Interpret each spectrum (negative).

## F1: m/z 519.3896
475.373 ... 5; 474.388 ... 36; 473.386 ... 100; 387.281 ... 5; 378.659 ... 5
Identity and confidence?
Ion formula C28H55O8-; adduct and structure open. A better scan would help confirm this. Confidence 0.91. Elutes at 600 s.
Annotated peaks: m/z 473.386 C27H53O6- (CH2O2 lost)

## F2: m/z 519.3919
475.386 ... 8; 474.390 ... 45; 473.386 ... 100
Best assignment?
Tentative composition C28H55O8-. Confidence 0.72. Elutes at 617 s.
Annotated peaks: m/z 473.386 C27H53O6- (CH2O2 lost)

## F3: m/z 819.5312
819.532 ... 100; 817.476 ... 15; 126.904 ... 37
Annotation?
Tentative composition C43H79O12S-. A better scan would help confirm this. Elutes at 601 s.

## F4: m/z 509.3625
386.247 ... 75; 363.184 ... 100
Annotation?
Tentative composition C27H54ClO6-. Another ion of the same compound would help confirm this. Much of the strong signal is not assigned to this ion. Elutes at 615 s.

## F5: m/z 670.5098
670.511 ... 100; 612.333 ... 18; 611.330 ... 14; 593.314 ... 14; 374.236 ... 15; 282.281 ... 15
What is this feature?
Tentative composition C38H72NO6S-. A better scan would help confirm this. Elutes at 618 s.

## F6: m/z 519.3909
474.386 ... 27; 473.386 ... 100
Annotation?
Tentative composition C28H55O8-. Confidence 0.72. Elutes at 605 s.
Annotated peaks: m/z 473.386 C27H53O6- (CH2O2 lost)

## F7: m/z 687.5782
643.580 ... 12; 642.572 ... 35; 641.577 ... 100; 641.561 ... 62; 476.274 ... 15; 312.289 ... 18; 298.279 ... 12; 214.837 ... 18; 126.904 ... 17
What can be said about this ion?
Tentative composition C40H79O8-. A better scan would help confirm this. Much of the strong signal is not assigned to this ion. Elutes at 615 s.

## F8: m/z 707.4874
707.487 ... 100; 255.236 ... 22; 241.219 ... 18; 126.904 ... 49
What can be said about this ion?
Tentative composition C37H72O10P-. A better scan would help confirm this. Elutes at 613 s.

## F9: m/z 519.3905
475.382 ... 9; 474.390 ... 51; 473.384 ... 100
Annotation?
Ion formula C28H55O8-; adduct and structure open. A better scan would help confirm this. Confidence 0.91. Elutes at 598 s.
Annotated peaks: m/z 473.384 C27H53O6- (CH2O2 lost)

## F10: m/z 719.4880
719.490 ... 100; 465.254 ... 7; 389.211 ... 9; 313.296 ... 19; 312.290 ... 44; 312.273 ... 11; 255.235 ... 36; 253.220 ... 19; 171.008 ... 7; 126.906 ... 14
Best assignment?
Ion formula C38H72O10P-; adduct and structure open. A better scan would help confirm this. Elutes at 604 s.

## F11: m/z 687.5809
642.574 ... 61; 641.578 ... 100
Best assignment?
Reads as inorganic or metal-containing ion. Confidence 0.80. Elutes at 613 s.

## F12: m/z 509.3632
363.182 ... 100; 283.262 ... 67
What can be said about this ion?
Tentative composition C27H54ClO6-. Another ion of the same compound would help confirm this. Elutes at 617 s.

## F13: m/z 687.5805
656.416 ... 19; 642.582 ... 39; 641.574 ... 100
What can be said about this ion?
Tentative composition C40H79O8-. A better scan would help confirm this. Confidence 0.81. Elutes at 619 s.
Annotated peaks: m/z 641.574 C39H77O6- (CH2O2 lost)

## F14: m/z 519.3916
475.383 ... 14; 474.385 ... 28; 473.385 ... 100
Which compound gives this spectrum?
Tentative composition C28H55O8-. Confidence 0.72. Elutes at 606 s.
Annotated peaks: m/z 473.385 C27H53O6- (CH2O2 lost)

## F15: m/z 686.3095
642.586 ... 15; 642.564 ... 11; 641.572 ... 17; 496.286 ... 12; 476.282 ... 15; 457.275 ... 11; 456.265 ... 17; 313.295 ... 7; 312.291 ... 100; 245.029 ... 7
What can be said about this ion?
Tentative formulas, best first: C38H44N3O9-, score 0.21. Elutes at 598 s.

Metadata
Sample origin: Asparagopsis taxiformis
Instrument: Bruker timsTOF
Preparation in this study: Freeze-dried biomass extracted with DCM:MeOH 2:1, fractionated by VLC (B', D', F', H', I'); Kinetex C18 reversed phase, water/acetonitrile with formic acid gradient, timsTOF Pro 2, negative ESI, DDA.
Time: Summer
Material: gametophyte thalli
Extract: crude extract
Sampling year: 2023
Title: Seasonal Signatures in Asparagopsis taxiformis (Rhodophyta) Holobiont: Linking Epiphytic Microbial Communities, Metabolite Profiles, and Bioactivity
